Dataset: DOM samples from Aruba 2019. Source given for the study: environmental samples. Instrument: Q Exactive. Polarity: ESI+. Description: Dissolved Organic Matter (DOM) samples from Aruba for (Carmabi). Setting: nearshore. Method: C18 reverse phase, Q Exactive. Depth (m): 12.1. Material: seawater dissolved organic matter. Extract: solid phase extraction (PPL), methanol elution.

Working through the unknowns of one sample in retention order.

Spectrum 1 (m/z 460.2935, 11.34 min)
363.310=10000 C20H43O5+ (H3NO3S lost); 257.247=467 C16H33O2+; 195.123=3748 C8H19O5+; 177.112=961 C8H17O4+; 151.096=447 C6H15O4+; 133.086=3494 C6H13O3+; 107.071=568 C4H11O3+; 89.060=7637 C4H9O2+; 85.102=1047 C6H13+
Identity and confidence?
[M+NH4]+ of C20H42O8S; probably CCCCCCCCCCCCOCCOCCOCCOCCOS(=O)(=O)O or a near isomer. Likely class: Organic sulfuric acids and derivatives. Estimated probability 0.75.
Chance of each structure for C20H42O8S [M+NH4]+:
  0.75 CCCCCCCCCCCCOCCOCCOCCOCCOS(=O)(=O)O
  0.25 something else

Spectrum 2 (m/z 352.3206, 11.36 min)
282.279=10000 C18H36NO+ (C4H6O lost); 265.253=3140 C18H33O+ (C4H9NO lost); 247.242=2727 C18H31+; 121.102=1476 C9H13+; 111.081=1511 C7H11O+; 97.102=2639 C7H13+; 95.086=1838 C7H11+; 88.076=4036 C4H10NO+; 83.086=2225 C6H11+; 81.071=2178 C6H9+
Best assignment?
C22H42NO2+; most likely C22H41NO2 as [M+H]+. No structure assigned. Estimated probability 0.77.
Chance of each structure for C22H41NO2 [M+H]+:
  0.21 N-butanoyloctadec-9-enamide, CCCCCCCCC=CCCCCCCCC(=O)NC(=O)CCC
  0.04 N-(2-methylprop-2-enoyl)octadecanamide, C=C(C)C(=O)NC(=O)CCCCCCCCCCCCCCCCC
  0.75 something else

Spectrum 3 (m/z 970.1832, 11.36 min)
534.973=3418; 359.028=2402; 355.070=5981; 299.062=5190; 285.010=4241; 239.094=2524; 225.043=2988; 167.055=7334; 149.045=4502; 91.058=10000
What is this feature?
Reads as siloxane background ion. Estimated probability 0.95.

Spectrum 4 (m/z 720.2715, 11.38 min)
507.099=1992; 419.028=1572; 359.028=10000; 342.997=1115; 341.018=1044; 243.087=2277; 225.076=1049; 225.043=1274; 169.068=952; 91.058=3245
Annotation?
Reads as siloxane background ion. Estimated probability 0.95.

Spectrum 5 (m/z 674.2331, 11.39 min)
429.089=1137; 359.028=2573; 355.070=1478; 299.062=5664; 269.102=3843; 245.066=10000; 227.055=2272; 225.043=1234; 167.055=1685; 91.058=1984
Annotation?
Reads as siloxane background ion. Estimated probability 0.95.

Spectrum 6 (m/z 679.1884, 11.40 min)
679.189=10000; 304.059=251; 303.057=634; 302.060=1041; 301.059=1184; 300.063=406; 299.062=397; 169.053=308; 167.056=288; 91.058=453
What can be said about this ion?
Fragments with one fitting formula: 167.056 C6H7N4O2+.

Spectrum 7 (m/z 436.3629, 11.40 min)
172.133=2355 C9H18NO2+; 163.096=5864 C7H15O4+; 154.123=2715 C9H16NO+; 133.086=641; 103.076=2341 C5H11O2+; 89.060=1598; 87.045=10000 C4H7O2+; 77.060=1006 C3H9O2+
Annotation?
Tentative composition C23H50NO6+. Estimated probability 0.54.

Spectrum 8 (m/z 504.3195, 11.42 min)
407.337=8438 C22H47O6+ (H3NO3S lost); 300.062=812; 299.061=681; 257.248=712 C16H33O2+; 239.149=2314 C10H23O6+; 177.112=1071 C8H17O4+; 133.086=5249 C6H13O3+; 97.102=403 C7H13+; 89.060=10000 C4H9O2+; 85.102=1490 C6H13+
What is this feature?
[M+NH4]+ of C22H46O9S; probably C12-alkyl-5-ethoxy-sulfate, CCCCCCCCCCCCOCCOCCOCCOCCOCCOS(=O)(=O)O or a near isomer. Likely class: Organic sulfuric acids and derivatives. Estimated probability 0.74.
Chance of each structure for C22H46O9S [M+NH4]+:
  0.74 C12-alkyl-5-ethoxy-sulfate, CCCCCCCCCCCCOCCOCCOCCOCCOCCOS(=O)(=O)O
  0.26 something else

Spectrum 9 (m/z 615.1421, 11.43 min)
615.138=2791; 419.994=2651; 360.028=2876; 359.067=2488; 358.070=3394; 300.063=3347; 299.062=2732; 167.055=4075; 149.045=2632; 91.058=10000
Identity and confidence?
Fragments with one fitting formula: 149.045 C5H9O5+.

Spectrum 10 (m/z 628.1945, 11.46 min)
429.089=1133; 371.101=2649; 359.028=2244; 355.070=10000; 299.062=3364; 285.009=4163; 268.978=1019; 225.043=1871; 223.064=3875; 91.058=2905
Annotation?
Reads as siloxane background ion. Estimated probability 0.95.

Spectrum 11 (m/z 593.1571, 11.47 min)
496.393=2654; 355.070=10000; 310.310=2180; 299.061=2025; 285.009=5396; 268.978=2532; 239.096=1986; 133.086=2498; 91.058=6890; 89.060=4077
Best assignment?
Reads as siloxane background ion. Estimated probability 0.95.

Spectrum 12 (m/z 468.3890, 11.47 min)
451.362=2155; 283.176=1394 C12H27O7+; 257.248=897 C16H33O2+; 177.112=1748; 133.086=5366; 89.060=10000; 85.102=1395 C6H13+
Best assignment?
C24H54NO7+; most likely C24H50O7 as [M+NH4]+. No structure assigned. Likely class: Organooxygen compounds. Estimated probability 0.82.
Chance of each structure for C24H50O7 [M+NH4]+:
  0.21 Hexaethylene glycol monododecyl ether, CCCCCCCCCCCCOCCOCCOCCOCCOCCOCCO
  0.05 CCCCCCCCCCC(C)OCCOCCOCCOCCOCCOCCO (in silico)
  0.74 something else

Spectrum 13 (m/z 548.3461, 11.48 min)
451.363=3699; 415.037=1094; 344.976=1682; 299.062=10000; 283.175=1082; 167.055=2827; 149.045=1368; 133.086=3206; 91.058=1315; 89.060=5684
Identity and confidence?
Fragments with one fitting formula: 149.045 C5H9O5+, 133.086 C6H13O3+, 89.060 C4H9O2+. Commonly read as 133.086 (polyethylene glycol unit), 89.060 (polyethylene glycol unit), though other structures fit.

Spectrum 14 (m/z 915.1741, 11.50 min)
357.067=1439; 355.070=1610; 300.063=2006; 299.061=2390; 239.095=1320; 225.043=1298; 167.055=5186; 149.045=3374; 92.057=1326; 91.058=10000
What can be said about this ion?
Fragments with one fitting formula: 149.045 C5H9O5+.

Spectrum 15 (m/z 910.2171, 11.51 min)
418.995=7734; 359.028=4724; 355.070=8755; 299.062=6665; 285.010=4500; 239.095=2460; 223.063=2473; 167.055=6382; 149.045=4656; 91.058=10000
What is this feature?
Reads as siloxane background ion. Estimated probability 0.95.
